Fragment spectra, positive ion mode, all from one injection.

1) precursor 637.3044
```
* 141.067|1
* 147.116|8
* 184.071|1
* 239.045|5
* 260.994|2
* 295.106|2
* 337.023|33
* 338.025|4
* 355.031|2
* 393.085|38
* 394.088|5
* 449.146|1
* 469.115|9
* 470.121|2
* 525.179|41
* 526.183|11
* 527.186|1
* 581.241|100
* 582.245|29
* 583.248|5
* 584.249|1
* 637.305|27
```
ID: Ion formula probably C33H51O8P2+. Confidence 0.58. Retention 485 s.
Ranked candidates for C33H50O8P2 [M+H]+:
  CC(C)(C)c1ccc(OP2(=O)OCC3(CO2)COP(=O)(Oc2ccc(C(C)(C)C)cc2C(C)(C)C)OC3)c(C(C)(C)C)c1, p=0.47
  something else, p=0.53

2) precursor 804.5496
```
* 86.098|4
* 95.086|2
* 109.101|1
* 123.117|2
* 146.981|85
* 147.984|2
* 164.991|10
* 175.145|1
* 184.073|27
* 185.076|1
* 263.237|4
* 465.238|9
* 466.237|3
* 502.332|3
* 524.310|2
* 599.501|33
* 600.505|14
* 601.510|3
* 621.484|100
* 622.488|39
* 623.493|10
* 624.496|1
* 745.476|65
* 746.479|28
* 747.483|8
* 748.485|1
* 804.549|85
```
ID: Ion C44H80NNaO8P+, likely [M+Na]+ of C44H80NO8P; structure open. Likely class: Glycerophospholipids. Confidence 0.83. Retention 501 s.

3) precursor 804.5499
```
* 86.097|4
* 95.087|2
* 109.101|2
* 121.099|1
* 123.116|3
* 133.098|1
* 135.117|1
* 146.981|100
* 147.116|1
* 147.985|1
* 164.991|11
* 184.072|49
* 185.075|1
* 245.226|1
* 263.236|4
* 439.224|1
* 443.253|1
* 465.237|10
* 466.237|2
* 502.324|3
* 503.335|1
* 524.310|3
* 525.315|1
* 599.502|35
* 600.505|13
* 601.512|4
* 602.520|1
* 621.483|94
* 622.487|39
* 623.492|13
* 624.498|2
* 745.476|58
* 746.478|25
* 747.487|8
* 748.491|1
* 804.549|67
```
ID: Assigned ions: 747.487 C41H73NaO8P+, 745.476 C41H71NaO8P+, 164.991 C2H7NaO5P+, 146.981 C2H5NaO4P+. Ion C44H80NNaO8P+, likely [M+Na]+ of C44H80NO8P; structure open. Likely class: Glycerophospholipids. Confidence 0.83. Retention 503 s.

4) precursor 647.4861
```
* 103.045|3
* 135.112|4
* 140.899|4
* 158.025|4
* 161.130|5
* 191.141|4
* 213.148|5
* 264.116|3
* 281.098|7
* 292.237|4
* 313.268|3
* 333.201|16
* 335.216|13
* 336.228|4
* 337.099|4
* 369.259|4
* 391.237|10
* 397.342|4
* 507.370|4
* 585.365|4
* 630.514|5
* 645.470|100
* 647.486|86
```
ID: Ion formula probably C37H68NaO7+. Retention 576 s.

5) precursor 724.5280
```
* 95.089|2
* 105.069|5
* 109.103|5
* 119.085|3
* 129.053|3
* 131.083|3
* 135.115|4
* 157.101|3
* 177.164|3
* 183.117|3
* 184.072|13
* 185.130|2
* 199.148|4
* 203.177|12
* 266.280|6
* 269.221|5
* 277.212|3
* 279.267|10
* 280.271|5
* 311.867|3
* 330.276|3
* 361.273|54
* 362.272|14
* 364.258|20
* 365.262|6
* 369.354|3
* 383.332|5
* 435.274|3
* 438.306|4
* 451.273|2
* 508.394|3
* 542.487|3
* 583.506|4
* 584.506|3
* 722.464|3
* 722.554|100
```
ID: Peaks explained: 364.258 C18H39NO4P+, 361.273 C23H37O3+, 203.177 C15H23+. The ion is C41H75NO7P+. Likely class: Glycerophospholipids. Confidence 0.99. Retention 581 s.

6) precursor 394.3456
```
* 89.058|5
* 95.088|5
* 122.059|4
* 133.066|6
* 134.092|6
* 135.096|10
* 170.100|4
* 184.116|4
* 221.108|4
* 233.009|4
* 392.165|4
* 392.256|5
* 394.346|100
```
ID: The ion is C28H44N+. A better scan would help confirm this. Retention 582 s.

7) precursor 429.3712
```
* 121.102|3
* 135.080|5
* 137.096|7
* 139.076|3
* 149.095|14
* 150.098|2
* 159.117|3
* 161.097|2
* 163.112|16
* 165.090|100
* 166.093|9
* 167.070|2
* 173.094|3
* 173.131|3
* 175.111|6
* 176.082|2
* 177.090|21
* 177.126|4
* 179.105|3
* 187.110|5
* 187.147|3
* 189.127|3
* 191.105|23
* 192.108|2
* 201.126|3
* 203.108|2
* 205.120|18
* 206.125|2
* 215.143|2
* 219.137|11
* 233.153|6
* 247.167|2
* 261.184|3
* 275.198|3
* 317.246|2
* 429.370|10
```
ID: Fragments: 219.137 C14H19O2+, 191.105 C12H15O2+, 177.090 C11H13O2+, 165.090 C10H13O2+, 163.112 C11H15O+, 149.095 C10H13O+. Ion C29H49O2+, likely [M+H]+ of C29H48O2; structure open. Likely class: Prenol lipids. Confidence 0.72. Retention 591 s.
Ranked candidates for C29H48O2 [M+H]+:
  C=C(C)CCCC(C)CCCC(C)CCCC1(C)CCc2c(C)c(O)c(C)c(C)c2O1, p=0.30
  C=C(C)C(CCC(C)CCCC(C)C)CCC1(C)CCc2c(C)c(O)c(C)c(C)c2O1, p=0.03
  something else, p=0.67

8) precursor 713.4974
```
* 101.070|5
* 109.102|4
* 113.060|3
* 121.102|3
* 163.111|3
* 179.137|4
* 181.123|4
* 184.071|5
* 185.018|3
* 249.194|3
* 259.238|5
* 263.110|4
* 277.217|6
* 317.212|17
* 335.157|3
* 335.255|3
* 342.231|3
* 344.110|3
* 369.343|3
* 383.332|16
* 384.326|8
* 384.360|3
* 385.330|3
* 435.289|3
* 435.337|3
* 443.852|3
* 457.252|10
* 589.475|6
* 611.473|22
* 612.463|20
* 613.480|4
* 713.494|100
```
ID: Small ions: 113.060 C6H9O2+, 109.102 C8H13+, 101.070 C4H9N2O+. Retention 606 s.

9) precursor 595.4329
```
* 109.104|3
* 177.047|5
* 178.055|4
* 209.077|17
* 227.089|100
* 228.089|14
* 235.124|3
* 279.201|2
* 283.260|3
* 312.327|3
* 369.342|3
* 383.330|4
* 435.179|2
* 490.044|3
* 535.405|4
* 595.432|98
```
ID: Main product ions: 227.089 C9H16NaO5+, 209.077 C9H14NaO4+. Ion formula probably C36H60NaO5+. Likely class: Steroids and steroid derivatives. Confidence 0.59. Retention 617 s.

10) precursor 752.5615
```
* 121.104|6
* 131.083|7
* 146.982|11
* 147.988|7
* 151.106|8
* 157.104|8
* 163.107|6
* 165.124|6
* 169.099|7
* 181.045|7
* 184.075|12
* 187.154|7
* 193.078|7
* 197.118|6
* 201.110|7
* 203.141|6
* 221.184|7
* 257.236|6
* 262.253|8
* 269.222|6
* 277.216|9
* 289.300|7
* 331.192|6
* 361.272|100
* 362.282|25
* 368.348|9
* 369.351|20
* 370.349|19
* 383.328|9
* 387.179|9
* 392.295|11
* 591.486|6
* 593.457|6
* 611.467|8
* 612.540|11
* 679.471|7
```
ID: Ion formula probably C43H79NO7P+. A better scan would help confirm this. Confidence 0.64. Retention 620 s.

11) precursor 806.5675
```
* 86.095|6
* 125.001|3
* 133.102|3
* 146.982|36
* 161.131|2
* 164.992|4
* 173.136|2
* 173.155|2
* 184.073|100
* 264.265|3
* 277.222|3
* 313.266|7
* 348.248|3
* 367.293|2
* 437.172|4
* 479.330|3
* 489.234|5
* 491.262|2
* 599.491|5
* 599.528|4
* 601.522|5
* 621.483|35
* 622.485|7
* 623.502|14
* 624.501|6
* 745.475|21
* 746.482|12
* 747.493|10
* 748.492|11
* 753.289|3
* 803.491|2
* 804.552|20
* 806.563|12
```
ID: Ion C46H81NO8P+, likely [M+H]+ of C46H80NO8P; structure open. Likely class: Glycerophospholipids. A better scan would help confirm this. Confidence 0.88. Retention 621 s.

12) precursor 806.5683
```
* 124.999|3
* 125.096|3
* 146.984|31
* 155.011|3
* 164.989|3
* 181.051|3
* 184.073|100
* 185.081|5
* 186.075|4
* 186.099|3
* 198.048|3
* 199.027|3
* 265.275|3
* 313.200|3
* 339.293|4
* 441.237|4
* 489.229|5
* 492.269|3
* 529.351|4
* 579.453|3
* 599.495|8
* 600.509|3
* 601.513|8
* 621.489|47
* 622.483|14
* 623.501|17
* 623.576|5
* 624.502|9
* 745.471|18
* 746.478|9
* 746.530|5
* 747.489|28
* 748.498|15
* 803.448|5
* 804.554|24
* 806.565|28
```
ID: Ion C46H81NO8P+, likely [M+H]+ of C46H80NO8P; structure open. Likely class: Glycerophospholipids. Confidence 0.89. Retention 624 s.

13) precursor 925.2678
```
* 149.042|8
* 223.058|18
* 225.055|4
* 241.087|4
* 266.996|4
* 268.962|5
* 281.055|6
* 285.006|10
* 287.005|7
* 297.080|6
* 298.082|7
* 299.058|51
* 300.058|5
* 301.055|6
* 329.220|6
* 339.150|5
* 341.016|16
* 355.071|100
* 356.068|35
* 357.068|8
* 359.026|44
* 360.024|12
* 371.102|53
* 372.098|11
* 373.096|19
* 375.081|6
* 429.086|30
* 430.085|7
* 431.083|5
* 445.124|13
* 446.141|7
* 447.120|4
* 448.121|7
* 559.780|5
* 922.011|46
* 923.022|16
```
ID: Likely siloxane background ion. Confidence 0.95. Retention 627 s.

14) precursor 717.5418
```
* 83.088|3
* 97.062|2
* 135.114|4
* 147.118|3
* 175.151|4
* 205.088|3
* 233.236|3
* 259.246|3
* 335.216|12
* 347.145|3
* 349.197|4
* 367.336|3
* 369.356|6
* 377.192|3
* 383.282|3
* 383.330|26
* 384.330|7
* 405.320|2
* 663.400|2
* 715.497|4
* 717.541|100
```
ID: Formula candidates: C39H77N2O7S+ (70% of fragment height). Retention 629 s.

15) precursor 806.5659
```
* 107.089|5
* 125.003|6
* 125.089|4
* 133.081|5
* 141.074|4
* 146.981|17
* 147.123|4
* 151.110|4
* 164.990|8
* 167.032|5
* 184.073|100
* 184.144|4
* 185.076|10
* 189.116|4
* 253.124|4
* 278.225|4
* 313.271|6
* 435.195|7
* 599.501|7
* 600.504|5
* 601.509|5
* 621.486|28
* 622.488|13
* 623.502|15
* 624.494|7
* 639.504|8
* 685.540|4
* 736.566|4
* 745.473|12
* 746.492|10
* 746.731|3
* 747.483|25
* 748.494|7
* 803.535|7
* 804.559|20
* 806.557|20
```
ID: Fragments: 599.501 C39H67O4+, 313.271 C19H37O3+. Ion C46H81NO8P+, likely [M+H]+ of C46H80NO8P; structure open. Likely class: Glycerophospholipids. Confidence 0.89. Retention 633 s.

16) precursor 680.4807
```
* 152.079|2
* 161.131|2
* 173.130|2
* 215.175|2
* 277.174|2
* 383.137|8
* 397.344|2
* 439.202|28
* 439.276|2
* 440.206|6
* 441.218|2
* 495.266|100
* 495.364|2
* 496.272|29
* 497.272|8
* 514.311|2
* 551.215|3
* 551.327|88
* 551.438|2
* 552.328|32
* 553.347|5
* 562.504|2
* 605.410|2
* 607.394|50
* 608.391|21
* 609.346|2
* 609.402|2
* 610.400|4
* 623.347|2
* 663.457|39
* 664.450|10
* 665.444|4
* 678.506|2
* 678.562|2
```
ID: Assigned ions: 551.327 C34H48O4P+, 495.266 C30H40O4P+. [M+NH4]+ of C42H63O4P, probably Tris(2,4-di-tert-butylphenyl)phosphate, CC(C)(C)c1ccc(OP(=O)(Oc2ccc(C(C)(C)C)cc2C(C)(C)C)Oc2ccc(C(C)(C)C)cc2C(C)(C)C)c(C(C)(C)C)c1. Likely class: Organic phosphoric acids and derivatives. Confidence 0.79. Retention 645 s.
Ranked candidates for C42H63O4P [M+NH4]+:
  Tris(2,4-di-tert-butylphenyl)phosphate, CC(C)(C)c1ccc(OP(=O)(Oc2ccc(C(C)(C)C)cc2C(C)(C)C)Oc2ccc(C(C)(C)C)cc2C(C)(C)C)c(C(C)(C)C)c1, p=0.79
  something else, p=0.21

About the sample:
Species: Mus musculus
Instrument: impact
Run details: extract: methanol-water (1:1); material: caecum tissue; method: C18 RP-UHPLC, Bruker Maxis Impact, positive ESI; health: colorectal cancer
Title: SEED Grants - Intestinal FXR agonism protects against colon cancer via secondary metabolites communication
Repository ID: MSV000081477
